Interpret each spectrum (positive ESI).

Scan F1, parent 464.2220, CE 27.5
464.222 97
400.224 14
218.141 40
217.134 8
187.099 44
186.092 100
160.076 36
Candidate ion formulas, none certain: C23H34N3O5S+ 0.44.

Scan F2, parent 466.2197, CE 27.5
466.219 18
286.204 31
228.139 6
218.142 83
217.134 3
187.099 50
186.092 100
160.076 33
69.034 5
Candidate ion formulas, none certain: C23H36N3O3S2+ 0.11.

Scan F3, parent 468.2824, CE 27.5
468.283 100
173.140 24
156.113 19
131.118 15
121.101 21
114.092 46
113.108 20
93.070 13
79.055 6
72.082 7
By mass alone: 173.140 C7H17N4O+, 156.113 C7H14N3O+, 131.118 C6H15N2O+, 121.101 C9H13+, 114.092 C6H12NO+, 113.108 C6H13N2+, 93.070 C7H9+. Candidate ion formulas, none certain: C22H38N5O6+ 0.13.

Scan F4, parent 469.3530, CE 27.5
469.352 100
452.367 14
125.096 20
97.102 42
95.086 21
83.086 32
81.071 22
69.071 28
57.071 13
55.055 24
Best ion formula, uncertain: C27H49O6+. This spectrum alone may not be enough to confirm it. Confidence 0.60.
Peak formulas, by exact mass: 55.055 C4H7+; 57.071 C4H9+; 69.071 C5H9+; 81.071 C6H9+; 83.086 C6H11+; 95.086 C7H11+; 97.102 C7H13+; 125.096 C8H13O+; 469.352 C27H49O6+ (precursor)

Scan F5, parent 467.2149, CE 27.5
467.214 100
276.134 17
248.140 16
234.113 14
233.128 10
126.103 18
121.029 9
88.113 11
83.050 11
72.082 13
Possibly a dimer of the ion at 234.113. By mass alone: 126.103 C6H12N3+, 88.113 C5H14N+.

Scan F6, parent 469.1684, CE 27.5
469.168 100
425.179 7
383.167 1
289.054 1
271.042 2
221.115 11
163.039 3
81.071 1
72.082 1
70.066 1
Ion C20H30NaO11+, likely [M+Na]+ of C20H30O11; structure open. Confidence 0.86.
Peak formulas, by exact mass: 81.071 C6H9+; 163.039 C9H7O3+; 221.115 C11H18NaO3+; 271.042 C9H12NaO8+ (C11H18O3 lost); 289.054 C9H14NaO9+ (C11H16O2 lost); 383.167 C17H28NaO8+ (C3H2O3 lost); 425.179 C19H30NaO9+ (CO2 lost); 469.168 C20H30NaO11+ (precursor)

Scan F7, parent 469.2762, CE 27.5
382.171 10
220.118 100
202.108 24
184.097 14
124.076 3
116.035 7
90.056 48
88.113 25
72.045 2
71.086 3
Candidate ion formulas, none certain: C20H41N2O10+ 0.68. Assuming C20H41N2O10+: fragment formulas: 382.171 C15H28NO10+, 220.118 C9H18NO5+, 202.108 C9H16NO4+, 184.097 C9H14NO3+, 116.035 C4H6NO3+, 90.056 C3H8NO2+, 88.113 C5H14N+.

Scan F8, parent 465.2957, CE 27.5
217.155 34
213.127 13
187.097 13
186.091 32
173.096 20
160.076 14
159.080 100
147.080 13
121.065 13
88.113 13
Best ion formula, uncertain: C25H41N2O6+. Confidence 0.82.
Peak formulas, by exact mass: 88.113 C5H14N+; 121.065 C8H9O+; 147.080 C10H11O+; 159.080 C11H11O+; 160.076 C10H10NO+; 173.096 C12H13O+; 186.091 C12H12NO+; 213.127 C15H17O+; 217.155 C10H21N2O3+

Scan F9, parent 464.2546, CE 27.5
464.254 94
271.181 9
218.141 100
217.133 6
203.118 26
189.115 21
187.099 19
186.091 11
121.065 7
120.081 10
Candidate ion formulas, none certain: C27H34N3O4+ 0.84. If right, neutral C27H33N3O4, [M+H]+. Assuming C27H34N3O4+: fragment formulas: 271.181 C17H23N2O+, 217.133 C13H17N2O+, 203.118 C12H15N2O+, 186.091 C12H12NO+, 121.065 C8H9O+, 120.081 C8H10N+.

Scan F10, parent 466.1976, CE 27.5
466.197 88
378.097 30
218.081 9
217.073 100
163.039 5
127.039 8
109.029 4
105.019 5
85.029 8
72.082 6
Candidate ion formulas, none certain: C25H28N3O6+ 0.67. If right, neutral C25H27N3O6, [M+H]+. Assuming C25H28N3O6+: fragments: 378.097 C21H16NO6+, 218.081 C12H12NO3+, 163.039 C9H7O3+, 127.039 C6H7O3+, 109.029 C6H5O2+, 105.019 C3H5O4+, 85.029 C4H5O2+, 72.082 C4H10N+.

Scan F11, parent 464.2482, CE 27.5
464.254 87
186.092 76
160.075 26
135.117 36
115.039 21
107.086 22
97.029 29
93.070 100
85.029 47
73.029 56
By mass alone: 135.117 C10H15+, 115.039 C5H7O3+, 107.086 C8H11+, 97.029 C5H5O2+, 93.070 C7H9+, 85.029 C4H5O2+.

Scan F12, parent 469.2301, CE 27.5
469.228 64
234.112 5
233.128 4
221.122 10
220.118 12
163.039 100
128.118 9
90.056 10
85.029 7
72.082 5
By mass alone: 128.118 C6H14N3+, 90.056 C3H8NO2+, 85.029 C4H5O2+.

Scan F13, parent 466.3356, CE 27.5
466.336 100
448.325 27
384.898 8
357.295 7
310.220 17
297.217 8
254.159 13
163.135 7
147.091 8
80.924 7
Best ion formula, uncertain: C27H48NO3S+.

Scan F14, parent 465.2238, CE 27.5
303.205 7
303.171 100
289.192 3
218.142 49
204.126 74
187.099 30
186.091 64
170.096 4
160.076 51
Mass differences fit C6H10O5 to 303.171. Candidate ion formulas, none certain: C23H33N2O8+ 0.51. Assuming C23H33N2O8+: peaks explained: 303.171 C17H23N2O3+, 186.091 C12H12NO+, 170.096 C12H12N+, 160.076 C10H10NO+.

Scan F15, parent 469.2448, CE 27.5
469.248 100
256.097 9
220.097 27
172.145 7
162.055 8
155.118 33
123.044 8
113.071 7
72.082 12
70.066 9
Ion C25H33N4O5+, likely [M+H]+ of C25H32N4O5; structure open. Confidence 0.80.
Peak formulas, by exact mass: 70.066 C4H8N+; 72.082 C4H10N+; 113.071 C5H9N2O+; 123.044 C7H7O2+; 155.118 C8H15N2O+; 162.055 C9H8NO2+; 172.145 C8H18N3O+; 220.097 C12H14NO3+; 256.097 C15H14NO3+; 469.248 C25H33N4O5+ (precursor)

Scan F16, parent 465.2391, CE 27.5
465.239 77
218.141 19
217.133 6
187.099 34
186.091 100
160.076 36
Best ion formula, uncertain: C27H33N2O5+. Confidence 0.72.
Peak formulas, by exact mass: 160.076 C10H10NO+; 186.091 C12H12NO+; 187.099 C12H13NO+•; 217.133 C13H17N2O+; 218.141 C13H18N2O+•; 465.239 C27H33N2O5+ (precursor)
Ranked candidates for C27H32N2O5 [M+H]+: O=C(CC1CC2c3cc(NC(=O)C4CCC4)ccc3OC2C(CO)O1)NCCc1ccccc1: 0.11; something else: 0.89

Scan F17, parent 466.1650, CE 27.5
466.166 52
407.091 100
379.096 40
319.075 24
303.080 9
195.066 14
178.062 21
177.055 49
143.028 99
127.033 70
Candidate ion formulas, none certain: C21H28N3O7S+ 0.41.

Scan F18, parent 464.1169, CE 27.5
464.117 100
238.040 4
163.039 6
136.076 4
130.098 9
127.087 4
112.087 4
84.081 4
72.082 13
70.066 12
By mass alone: 136.076 C8H10NO+, 130.098 C5H12N3O+, 127.087 C6H11N2O+, 112.087 C5H10N3+, 84.081 C5H10N+.

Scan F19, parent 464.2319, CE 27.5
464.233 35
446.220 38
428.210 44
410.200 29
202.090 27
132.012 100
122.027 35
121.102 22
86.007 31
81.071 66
Best ion formula, uncertain: C21H38NO8S+. Confidence 0.79.
Peak formulas, by exact mass: 81.071 C6H9+; 86.007 C3H4NS+; 121.102 C9H13+; 122.027 C3H8NO2S+; 132.012 C4H6NO2S+; 202.090 C9H16NO2S+; 410.200 C21H32NO5S+ (3 H2O lost); 428.210 C21H34NO6S+ (2 H2O lost); 446.220 C21H36NO7S+ (H2O lost); 464.233 C21H38NO8S+ (precursor)

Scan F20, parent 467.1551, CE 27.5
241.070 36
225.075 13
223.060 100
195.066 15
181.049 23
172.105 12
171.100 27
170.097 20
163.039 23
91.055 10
Best ion formula, uncertain: C22H27O11+. Confidence 0.82.
Peak formulas, by exact mass: 91.055 C7H7+; 163.039 C9H7O3+; 181.049 C9H9O4+; 195.066 C10H11O4+; 223.060 C11H11O5+; 225.075 C11H13O5+; 241.070 C11H13O6+

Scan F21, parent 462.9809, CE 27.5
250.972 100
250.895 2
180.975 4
Reads as inorganic or metal-containing ion. Confidence 0.80.

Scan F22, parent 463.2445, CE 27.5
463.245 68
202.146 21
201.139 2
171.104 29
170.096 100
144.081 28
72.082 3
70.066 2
Candidate ion formulas, none certain: C24H35N2O7+ 0.51. If right, neutral C24H34N2O7, [M+H]+. Assuming C24H35N2O7+: fragments: 170.096 C12H12N+, 144.081 C10H10N+.

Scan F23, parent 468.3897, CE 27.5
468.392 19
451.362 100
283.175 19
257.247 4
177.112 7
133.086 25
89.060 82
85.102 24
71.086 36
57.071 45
[M+NH4]+ of C24H50O7; a weak lead is Hexaethylene glycol monododecyl ether, CCCCCCCCCCCCOCCOCCOCCOCCOCCOCCO or something close to it. Likely class: Organooxygen compounds. Confidence 0.55.
Peak formulas, by exact mass: 57.071 C4H9+; 71.086 C5H11+; 85.102 C6H13+; 257.247 C16H33O2+; 283.175 C12H27O7+ (C12H27N lost); 451.362 C24H51O7+ (NH3 lost); 468.392 C24H54NO7+ (precursor)
Ranked candidates for C24H50O7 [M+NH4]+: Hexaethylene glycol monododecyl ether, CCCCCCCCCCCCOCCOCCOCCOCCOCCOCCO: 0.55; something else: 0.45

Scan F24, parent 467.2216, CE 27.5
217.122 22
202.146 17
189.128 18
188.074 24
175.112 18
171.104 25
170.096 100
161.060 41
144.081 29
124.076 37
Candidate ion formulas, none certain: C23H35N2O6S+ 0.78. If right, neutral C23H34N2O6S, [M+H]+. Assuming C23H35N2O6S+: peaks explained: 217.122 C14H17O2+, 189.128 C13H17O+, 188.074 C8H14NO2S+, 175.112 C12H15O+, 170.096 C12H12N+, 161.060 C10H9O2+, 144.081 C10H10N+, 124.076 C7H10NO+.

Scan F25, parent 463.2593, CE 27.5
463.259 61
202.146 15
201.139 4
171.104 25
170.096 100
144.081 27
Best ion formula, uncertain: C28H35N2O4+. Confidence 0.73.
Peak formulas, by exact mass: 144.081 C10H10N+; 170.096 C12H12N+; 171.104 C12H13N+•; 201.139 C13H17N2+; 202.146 C13H18N2+•; 463.259 C28H35N2O4+ (precursor)
Ranked candidates for C28H34N2O4 [M+H]+: CCCc1c(OCCc2cc3cc(CC(=O)O)ccc3n2C)ccc2c(CC(C)(C)C)noc12: 0.20; something else: 0.80

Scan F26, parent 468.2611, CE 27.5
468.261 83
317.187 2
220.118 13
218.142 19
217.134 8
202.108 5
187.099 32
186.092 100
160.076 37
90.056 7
By mass alone: 90.056 C3H8NO2+.

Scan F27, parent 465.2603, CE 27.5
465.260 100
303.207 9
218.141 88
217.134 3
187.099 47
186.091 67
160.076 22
Mass differences fit C6H10O5 to 303.207. Candidate ion formulas, none certain: C24H37N2O7+ 0.25.

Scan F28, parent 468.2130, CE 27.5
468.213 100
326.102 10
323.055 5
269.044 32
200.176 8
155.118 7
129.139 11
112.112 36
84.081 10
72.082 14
Best ion formula, uncertain: C25H30N3O6+. Confidence 0.62.
Peak formulas, by exact mass: 72.082 C4H10N+; 84.081 C5H10N+; 112.112 C7H14N+; 129.139 C7H17N2+; 155.118 C8H15N2O+; 200.176 C10H22N3O+; 269.044 C15H9O5+ (C10H21N3O lost); 323.055 C18H11O6+ (C7H19N3 lost); 326.102 C18H16NO5+ (C7H14N2O lost); 468.213 C25H30N3O6+ (precursor)

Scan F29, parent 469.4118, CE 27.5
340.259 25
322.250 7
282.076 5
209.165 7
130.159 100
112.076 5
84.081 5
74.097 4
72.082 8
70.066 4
By mass alone: 130.159 C8H20N+. Candidate ion formulas, none certain: C26H53N4O3+ 0.34.

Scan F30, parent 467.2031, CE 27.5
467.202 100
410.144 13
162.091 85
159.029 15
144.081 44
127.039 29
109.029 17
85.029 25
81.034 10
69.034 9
Candidate ion formulas, none certain: C22H31N2O9+ 0.67. If right, neutral C22H30N2O9, [M+H]+. Assuming C22H31N2O9+: main product ions: 410.144 C19H24NO9+, 162.091 C10H12NO+, 159.029 C6H7O5+, 144.081 C10H10N+, 127.039 C6H7O3+, 109.029 C6H5O2+, 85.029 C4H5O2+, 81.034 C5H5O+, 69.034 C4H5O+.

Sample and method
Organism listed for the study: Selaginella moellendorffii
Acquired on: Q Exactive
Study: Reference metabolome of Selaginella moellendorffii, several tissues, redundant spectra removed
